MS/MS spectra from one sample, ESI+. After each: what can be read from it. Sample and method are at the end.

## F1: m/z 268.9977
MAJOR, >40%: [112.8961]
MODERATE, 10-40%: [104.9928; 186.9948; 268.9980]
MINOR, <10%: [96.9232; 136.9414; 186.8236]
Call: Likely salt cluster ion: C6H9O6Na4+. Retention time: 0.4 min.

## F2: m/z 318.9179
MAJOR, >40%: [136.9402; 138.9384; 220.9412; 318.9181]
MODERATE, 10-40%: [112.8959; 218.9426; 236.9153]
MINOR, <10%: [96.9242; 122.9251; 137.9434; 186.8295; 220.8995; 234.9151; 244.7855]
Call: Reads as inorganic or metal-containing ion. Retention time: 0.4 min.

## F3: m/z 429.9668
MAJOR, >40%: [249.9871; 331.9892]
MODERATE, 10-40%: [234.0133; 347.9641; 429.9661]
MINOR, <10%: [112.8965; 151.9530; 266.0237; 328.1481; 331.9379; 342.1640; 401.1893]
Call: Mass differences fit H3PO4 to 331.9892. Retention time: 0.4 min.

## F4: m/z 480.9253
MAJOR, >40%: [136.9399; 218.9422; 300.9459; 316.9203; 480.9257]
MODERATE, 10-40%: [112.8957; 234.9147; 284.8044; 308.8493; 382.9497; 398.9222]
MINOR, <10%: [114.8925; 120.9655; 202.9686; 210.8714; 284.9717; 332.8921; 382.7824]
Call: Reads as inorganic or metal-containing ion. Retention time: 0.4 min.

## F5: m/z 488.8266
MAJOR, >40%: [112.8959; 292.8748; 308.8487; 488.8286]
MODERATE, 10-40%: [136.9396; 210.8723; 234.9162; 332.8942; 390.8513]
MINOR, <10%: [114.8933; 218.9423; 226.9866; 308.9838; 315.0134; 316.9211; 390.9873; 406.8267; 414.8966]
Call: Reads as inorganic or metal-containing ion. Retention time: 0.4 min.

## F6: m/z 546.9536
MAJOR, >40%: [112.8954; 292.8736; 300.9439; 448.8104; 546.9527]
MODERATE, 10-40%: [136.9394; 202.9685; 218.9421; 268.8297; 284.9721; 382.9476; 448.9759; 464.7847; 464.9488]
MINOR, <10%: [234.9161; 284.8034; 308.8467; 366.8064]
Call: Reads as inorganic or metal-containing ion. Retention time: 0.4 min.

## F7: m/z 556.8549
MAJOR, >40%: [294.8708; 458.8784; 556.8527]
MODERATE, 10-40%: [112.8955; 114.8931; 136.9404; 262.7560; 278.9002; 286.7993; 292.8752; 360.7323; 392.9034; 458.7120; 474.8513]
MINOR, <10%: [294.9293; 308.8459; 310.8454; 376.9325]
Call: Reads as inorganic or metal-containing ion. Retention time: 0.4 min.

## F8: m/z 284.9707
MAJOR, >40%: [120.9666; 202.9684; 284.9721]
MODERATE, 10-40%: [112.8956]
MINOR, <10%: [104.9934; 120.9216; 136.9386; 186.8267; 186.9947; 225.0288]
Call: Reads as inorganic or metal-containing ion. Retention time: 0.4 min.

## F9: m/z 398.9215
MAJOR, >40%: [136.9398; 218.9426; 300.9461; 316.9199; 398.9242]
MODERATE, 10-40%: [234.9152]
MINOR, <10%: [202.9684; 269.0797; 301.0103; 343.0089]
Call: Reads as inorganic or metal-containing ion. Retention time: 0.4 min.

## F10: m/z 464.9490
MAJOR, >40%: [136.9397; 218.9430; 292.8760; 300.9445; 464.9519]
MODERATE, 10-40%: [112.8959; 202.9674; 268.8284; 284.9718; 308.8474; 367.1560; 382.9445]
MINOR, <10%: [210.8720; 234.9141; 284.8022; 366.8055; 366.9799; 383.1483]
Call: Reads as inorganic or metal-containing ion. Retention time: 0.4 min.

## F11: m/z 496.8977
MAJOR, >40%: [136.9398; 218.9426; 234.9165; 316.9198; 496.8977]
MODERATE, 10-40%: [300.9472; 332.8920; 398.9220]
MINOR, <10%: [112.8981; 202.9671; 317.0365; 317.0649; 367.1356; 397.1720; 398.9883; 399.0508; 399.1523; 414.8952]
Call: Reads as inorganic or metal-containing ion. Retention time: 0.4 min.

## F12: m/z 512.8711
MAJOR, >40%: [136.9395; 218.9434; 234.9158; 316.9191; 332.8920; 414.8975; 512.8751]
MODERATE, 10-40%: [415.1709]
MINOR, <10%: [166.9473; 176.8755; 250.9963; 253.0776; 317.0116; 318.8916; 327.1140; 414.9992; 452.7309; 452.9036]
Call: Reads as inorganic or metal-containing ion. Retention time: 0.4 min.

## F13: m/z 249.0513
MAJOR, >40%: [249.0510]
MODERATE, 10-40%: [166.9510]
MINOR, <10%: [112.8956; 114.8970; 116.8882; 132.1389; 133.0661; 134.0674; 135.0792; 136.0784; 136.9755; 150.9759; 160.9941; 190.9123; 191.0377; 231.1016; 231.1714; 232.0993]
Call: No annotation. Retention time: 0.4 min.

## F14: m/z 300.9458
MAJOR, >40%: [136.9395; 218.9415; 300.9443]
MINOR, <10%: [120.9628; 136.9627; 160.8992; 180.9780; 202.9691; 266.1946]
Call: Reads as inorganic or metal-containing ion. Retention time: 0.4 min.

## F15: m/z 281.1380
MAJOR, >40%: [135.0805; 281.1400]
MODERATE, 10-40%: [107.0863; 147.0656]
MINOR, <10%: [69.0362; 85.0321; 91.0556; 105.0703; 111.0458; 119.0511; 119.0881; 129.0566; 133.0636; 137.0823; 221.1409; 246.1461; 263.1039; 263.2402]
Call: Ion formula C15H21O5+; adduct and structure open. A better scan would help confirm this. Retention time: 0.5 min.
Fragment ions: 105.0703 C8H9+; 107.0863 C8H11+; 135.0805 C9H11O+; 147.0656 C6H11O4+; 281.1400 C15H21O5+ (precursor)
Possible structures for C15H22O6 [M+H-H2O]+ (probability): 0.24 Cc1ccc(C2OC(CO)C(O)C(C(O)CO)O2)cc1C; 0.08 Cc1ccc(C2OCC(O)C(C(O)C(O)CO)O2)cc1C; 0.06 Cc1ccc(C2OCC(O)C(C(O)C(O)CO)O2)c(C)c1; 0.62 something else

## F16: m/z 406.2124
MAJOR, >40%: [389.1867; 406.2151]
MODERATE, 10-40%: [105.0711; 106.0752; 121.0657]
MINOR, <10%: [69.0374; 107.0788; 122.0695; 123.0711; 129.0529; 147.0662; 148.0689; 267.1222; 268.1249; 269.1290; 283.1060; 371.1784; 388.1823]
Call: Ion formula probably C22H30NO6+. What was isolated is the M+2 isotope of that ion. Retention time: 0.5 min.

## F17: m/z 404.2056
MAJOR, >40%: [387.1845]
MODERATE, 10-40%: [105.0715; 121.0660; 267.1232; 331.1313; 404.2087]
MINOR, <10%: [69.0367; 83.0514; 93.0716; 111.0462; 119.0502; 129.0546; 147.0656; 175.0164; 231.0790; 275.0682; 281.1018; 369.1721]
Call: Ion formula probably C22H30NO6+. Retention time: 0.6 min.

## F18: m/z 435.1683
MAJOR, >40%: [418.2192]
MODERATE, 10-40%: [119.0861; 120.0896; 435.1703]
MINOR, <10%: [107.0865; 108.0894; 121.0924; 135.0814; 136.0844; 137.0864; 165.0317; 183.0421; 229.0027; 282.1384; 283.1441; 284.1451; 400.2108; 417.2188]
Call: By mass alone: 135.0814 C9H11O+, 119.0861 C9H11+. Retention time: 0.6 min.

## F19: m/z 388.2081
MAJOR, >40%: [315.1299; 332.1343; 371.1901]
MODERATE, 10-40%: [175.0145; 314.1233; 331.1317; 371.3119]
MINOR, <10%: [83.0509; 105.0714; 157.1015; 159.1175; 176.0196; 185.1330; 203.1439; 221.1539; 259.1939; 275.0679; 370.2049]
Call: By mass alone: 159.1175 C12H15+, 157.1015 C12H13+. Retention time: 0.8 min.

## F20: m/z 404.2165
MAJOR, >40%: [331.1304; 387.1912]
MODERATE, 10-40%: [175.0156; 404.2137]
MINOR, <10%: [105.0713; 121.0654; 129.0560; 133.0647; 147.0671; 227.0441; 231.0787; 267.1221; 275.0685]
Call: Reads as metal adduct ion. Retention time: 0.8 min.

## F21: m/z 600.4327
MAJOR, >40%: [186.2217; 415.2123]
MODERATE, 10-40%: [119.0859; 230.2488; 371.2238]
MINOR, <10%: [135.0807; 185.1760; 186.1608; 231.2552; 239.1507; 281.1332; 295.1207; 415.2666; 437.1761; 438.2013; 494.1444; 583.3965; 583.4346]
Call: By mass alone: 135.0807 C9H11O+, 119.0859 C9H11+. Retention time: 0.8 min.

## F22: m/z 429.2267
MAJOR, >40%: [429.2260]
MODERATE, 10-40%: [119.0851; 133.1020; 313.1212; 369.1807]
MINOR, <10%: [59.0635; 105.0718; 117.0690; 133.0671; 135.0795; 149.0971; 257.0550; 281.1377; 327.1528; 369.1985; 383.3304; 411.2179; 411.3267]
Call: By mass alone: 149.0971 C10H13O+, 133.1020 C10H13+, 119.0851 C9H11+. Retention time: 0.8 min.

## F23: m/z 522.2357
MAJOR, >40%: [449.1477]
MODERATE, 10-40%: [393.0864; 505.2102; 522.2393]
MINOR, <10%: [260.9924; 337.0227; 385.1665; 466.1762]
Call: Mass differences fit NH3 to 505.2102. Tentative formulas, best first: C23H40NO10S+, score 0.79. Top candidate: [M+NH4]+ of C23H36O10S. Assuming C23H40NO10S+: peaks explained: 505.2102 C23H37O10S+, 449.1477 C19H29O10S+, 393.0864 C15H21O10S+, 337.0227 C11H13O10S+, 260.9924 C5H9O10S+. Retention time: 0.8 min.

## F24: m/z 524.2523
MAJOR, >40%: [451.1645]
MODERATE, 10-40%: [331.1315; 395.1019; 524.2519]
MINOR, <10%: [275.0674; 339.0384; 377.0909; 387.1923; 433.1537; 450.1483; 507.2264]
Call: Not annotated. Retention time: 0.8 min.

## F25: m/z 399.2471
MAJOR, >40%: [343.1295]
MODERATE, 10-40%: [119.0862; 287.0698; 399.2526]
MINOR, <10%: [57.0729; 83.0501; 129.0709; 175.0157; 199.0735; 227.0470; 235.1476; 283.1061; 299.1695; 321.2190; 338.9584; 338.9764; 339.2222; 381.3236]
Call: Ion formula probably C18H40O7P+. A better scan would help confirm this. Retention time: 0.9 min.

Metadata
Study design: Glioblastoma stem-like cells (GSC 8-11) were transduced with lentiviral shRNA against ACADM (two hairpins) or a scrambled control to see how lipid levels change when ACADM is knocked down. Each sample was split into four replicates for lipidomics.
Run type: pooled QC
Project: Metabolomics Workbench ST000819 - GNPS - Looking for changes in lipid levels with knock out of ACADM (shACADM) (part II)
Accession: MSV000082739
